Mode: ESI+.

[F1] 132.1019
86.0970 100 C5H12N+ (CH2O2 lost)
117.0574 18
90.0554 5 C3H8NO2+ (C3H6 lost)
69.0706 5 C5H9+ (CH5NO2 lost)
115.0544 4
132.1019 4 precursor
105.0701 3
Identity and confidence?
[M+H]+ of C6H13NO2; a weak lead is Isoleucine, CCC(C)C(N)C(=O)O or something close to it. Eluted at 5.0 min.
Ranked candidates for C6H13NO2 [M+H]+: Isoleucine, CCC(C)C(N)C(=O)O: 0.64; Leucine, CC(C)CC(N)C(=O)O: 0.05; something else: 0.31

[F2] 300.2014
283.1748 100
89.0602 81 C4H9O2+
133.0859 34 C6H13O3+
177.1120 11
111.0191 5
253.0386 4
126.0122 4
85.0291 4
300.2015 3 precursor
55.0299 3
193.0177 3
239.1484 3
84.0813 2
130.0651 2
102.0916 2
195.1236 2
81.0705 2
What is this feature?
Ion formula C12H30NO7+; adduct and structure open. Eluted at 5.0 min.

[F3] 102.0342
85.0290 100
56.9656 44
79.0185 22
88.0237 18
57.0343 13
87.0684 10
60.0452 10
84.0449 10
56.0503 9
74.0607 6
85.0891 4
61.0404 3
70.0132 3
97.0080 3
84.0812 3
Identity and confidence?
Unassigned. Eluted at 5.0 min.

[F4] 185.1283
126.0914 100 C7H12NO+ (C2H5NO lost)
185.1284 24 precursor
125.1075 22 C7H13N2+ (C2H4O2 lost)
98.0605 13 C5H8NO+ (C4H9NO lost)
143.1177 13 C7H15N2O+ (C2H2O lost)
85.0290 13 C4H5O2+
84.9603 10
100.0761 7 C5H10NO+ (C4H7NO lost)
116.9721 6
132.9669 4
114.9564 4
102.9707 2
117.9800 2
161.9695 2
115.9642 2
Which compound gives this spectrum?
Tentatively N-[3-(2-oxopyrrolidin-1-yl)propyl]acetamide, CC(=O)NCCCN1CCCC1=O (C9H16N2O2, [M+H]+). Eluted at 5.0 min.
Ranked candidates for C9H16N2O2 [M+H]+: N-[3-(2-oxopyrrolidin-1-yl)propyl]acetamide, CC(=O)NCCCN1CCCC1=O: 0.64; something else: 0.36

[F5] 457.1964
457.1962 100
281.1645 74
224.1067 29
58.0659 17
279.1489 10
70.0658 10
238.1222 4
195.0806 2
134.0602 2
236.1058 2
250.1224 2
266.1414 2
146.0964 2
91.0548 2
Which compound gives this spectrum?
C24H29N2O7+; most likely C24H28N2O7 as [M+H]+. No structure assigned. Eluted at 5.0 min.

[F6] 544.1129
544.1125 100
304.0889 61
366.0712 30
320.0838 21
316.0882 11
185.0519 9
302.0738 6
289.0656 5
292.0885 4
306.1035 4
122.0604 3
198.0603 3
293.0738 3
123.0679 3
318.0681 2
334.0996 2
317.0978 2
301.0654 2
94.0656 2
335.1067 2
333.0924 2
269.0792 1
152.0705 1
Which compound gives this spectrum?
Small ions: 122.0604 C7H8NO+. Eluted at 5.0 min.

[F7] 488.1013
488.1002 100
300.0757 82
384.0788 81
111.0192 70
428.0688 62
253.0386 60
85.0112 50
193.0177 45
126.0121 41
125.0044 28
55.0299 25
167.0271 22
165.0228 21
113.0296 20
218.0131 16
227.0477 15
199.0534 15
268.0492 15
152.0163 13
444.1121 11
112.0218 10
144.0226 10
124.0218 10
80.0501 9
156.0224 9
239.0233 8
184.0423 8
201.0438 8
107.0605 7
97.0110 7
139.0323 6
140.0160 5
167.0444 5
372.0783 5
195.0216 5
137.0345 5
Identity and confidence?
Neutral losses: CO2 to 444.1121. Small ions: 137.0345 C6H5N2O2+, 111.0192 C4H3N2O2+, 107.0605 C6H7N2+, 80.0501 C5H6N+. Eluted at 5.0 min.

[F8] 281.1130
120.0809 100 C8H10N+
235.1075 36 C12H15N2O3+ (CH2O2 lost)
281.1127 33 precursor
166.0861 30 C9H12NO2+
70.0294 25 C3H4NO+
74.0243 15 C2H4NO2+
130.0500 3
103.0543 3
88.0398 3
107.0492 3
189.1022 3
131.0492 2
130.0654 2
263.1023 2
149.0595 2
Annotation?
Likely Asp-Phe, NC(CC(=O)O)C(=O)NC(Cc1ccccc1)C(=O)O or a close isomer (C13H16N2O5, [M+H]+). Class: Carboxylic acids and derivatives. Eluted at 5.0 min.
Ranked candidates for C13H16N2O5 [M+H]+: Asp-Phe, NC(CC(=O)O)C(=O)NC(Cc1ccccc1)C(=O)O: 0.72; beta-aspartyl-phenylalanine, NC(CC(=O)NC(Cc1ccccc1)C(=O)O)C(=O)O: 0.09; something else: 0.19

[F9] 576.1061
576.1058 100 precursor
558.0950 71
138.0119 25 C5H4N3S+
514.1057 24
532.1159 21
156.0224 17 C5H6N3OS+
297.0105 16
85.0112 16 C4H5S+
126.0121 14 C4H4N3S+
167.0451 14 C7H7N2O3+
125.0043 10 C4H3N3S+•
152.9990 10 C5H3N3OS+•
69.0341 10 C4H5O+
149.0344 10 C7H5N2O2+
168.0226 10 C6H6N3OS+
414.0522 7
80.0501 7 C5H6N+
121.0396 6 C6H5N2O+
318.0654 6 C12H16NO7S+
137.0343 6 C6H5N2O2+
85.0288 6 C4H5O2+
112.0220 6 C5H6NS+
253.0388 5 C8H13O7S+
176.0280 5 C8H6N3S+
225.0446 5
181.0243 5 C7H5N2O4+
230.0491 4 C9H12NO4S+
271.0530 4
93.0452 4 C5H5N2+
370.0630 4
153.0297 4 C6H5N2O3+
211.0345 4
201.0447 4
123.0553 4 C6H7N2O+
54.0346 3 C3H4N+
352.0535 3
What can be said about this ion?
C20H26N5O11S2+; most likely C20H25N5O11S2 as [M+H]+. No structure assigned. This scan alone may not settle the call. Eluted at 5.0 min.

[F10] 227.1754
100.1125 100 C6H14N+
227.1752 54 precursor
209.1648 22 C12H21N2O+ (H2O lost)
55.0551 10 C4H7+
125.0711 8 C6H9N2O+
83.0861 7 C6H11+
209.1296 7
181.9504 2
Annotation?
Tentatively 1,8-diazacyclotetradecane-2,7-dione, O=C1CCCCC(=O)NCCCCCCN1 (C12H22N2O2, [M+H]+). Eluted at 5.0 min.
Ranked candidates for C12H22N2O2 [M+H]+: 1,8-diazacyclotetradecane-2,7-dione, O=C1CCCCC(=O)NCCCCCCN1: 0.62; something else: 0.38

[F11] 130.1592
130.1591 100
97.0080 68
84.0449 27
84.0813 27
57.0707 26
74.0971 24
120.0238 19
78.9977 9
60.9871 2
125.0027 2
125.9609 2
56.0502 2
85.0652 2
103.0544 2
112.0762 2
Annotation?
Tentative composition C8H20N+. Eluted at 5.0 min.

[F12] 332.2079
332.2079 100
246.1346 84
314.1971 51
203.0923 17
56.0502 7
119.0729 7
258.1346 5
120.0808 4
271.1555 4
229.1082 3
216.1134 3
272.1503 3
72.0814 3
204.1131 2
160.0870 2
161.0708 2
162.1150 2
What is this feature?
Ion formula C17H26N5O2+; adduct and structure open. Eluted at 5.0 min.

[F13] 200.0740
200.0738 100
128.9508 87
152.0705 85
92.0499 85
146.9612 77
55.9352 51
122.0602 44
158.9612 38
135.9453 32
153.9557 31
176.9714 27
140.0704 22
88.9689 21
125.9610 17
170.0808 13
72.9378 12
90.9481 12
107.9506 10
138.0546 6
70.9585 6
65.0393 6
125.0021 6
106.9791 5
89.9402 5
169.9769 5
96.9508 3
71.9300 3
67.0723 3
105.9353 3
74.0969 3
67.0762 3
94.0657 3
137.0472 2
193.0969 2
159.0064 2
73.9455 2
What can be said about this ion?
Tentative composition C9H14NO2S+. Much of the strong signal is not assigned to this ion. Eluted at 5.0 min.

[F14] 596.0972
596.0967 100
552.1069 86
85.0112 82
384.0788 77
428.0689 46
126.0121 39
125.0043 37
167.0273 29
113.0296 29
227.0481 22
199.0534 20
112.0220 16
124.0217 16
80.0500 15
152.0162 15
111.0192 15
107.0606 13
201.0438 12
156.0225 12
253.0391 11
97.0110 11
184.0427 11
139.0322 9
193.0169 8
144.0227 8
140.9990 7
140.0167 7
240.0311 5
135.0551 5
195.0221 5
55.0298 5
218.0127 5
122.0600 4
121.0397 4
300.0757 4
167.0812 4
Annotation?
Small ions: 111.0192 C4H3N2O2+, 107.0606 C6H7N2+, 80.0500 C5H6N+. Eluted at 5.0 min.

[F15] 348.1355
348.1349 100 precursor
261.1031 54 C17H13N2O+ (H6FNO3 lost)
304.1452 39
284.1391 8
221.0716 7 C14H9N2O+
219.0557 5
70.0658 4 C4H8N+
247.0874 3 C16H11N2O+
205.0404 3
235.0876 2
205.0769 2
302.1297 2
242.0923 1
233.0709 1
96.9509 1
234.0791 1
Identity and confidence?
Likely Ofloxacin impurity e, CC1COc2c(N3CCNCC3)c(F)cc3c(=O)c(C(=O)O)cn1c23 (C17H18FN3O4, [M+H]+). Class: Quinolines and derivatives. Eluted at 5.1 min.
Ranked candidates for C17H18FN3O4 [M+H]+: Ofloxacin impurity e, CC1COc2c(N3CCNCC3)c(F)cc3c(=O)c(C(=O)O)cn1c23: 0.76; something else: 0.24

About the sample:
Species: Homo sapiens
Study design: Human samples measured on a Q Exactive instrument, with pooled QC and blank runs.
Method: Q Exactive
Study: data grenoble-08-06-2020-blabla
